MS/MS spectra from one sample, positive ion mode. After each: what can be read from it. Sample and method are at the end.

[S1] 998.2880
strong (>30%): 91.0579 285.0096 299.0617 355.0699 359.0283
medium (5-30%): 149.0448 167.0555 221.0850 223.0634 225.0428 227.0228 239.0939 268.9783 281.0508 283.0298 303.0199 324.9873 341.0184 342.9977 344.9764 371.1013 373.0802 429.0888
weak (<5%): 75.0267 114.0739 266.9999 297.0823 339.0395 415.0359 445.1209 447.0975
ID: Likely siloxane background ion. Confidence 0.95. It comes off at 669 s.

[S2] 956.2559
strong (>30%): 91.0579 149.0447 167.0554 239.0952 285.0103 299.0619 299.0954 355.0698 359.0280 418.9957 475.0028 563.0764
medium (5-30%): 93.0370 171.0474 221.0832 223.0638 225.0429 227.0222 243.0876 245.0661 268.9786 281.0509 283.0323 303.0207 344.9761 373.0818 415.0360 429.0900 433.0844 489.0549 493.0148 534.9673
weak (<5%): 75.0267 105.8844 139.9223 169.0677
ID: Likely siloxane background ion. Confidence 0.95. It comes off at 669 s.

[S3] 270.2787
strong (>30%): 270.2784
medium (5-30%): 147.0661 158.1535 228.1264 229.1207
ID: Likely siloxane background ion. Confidence 0.95. It comes off at 672 s.

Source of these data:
Acquired on: Q Exactive
This injection: method: C18 reverse phase, Q Exactive; run type: blank
Title: DOM samples from Aruba 2019
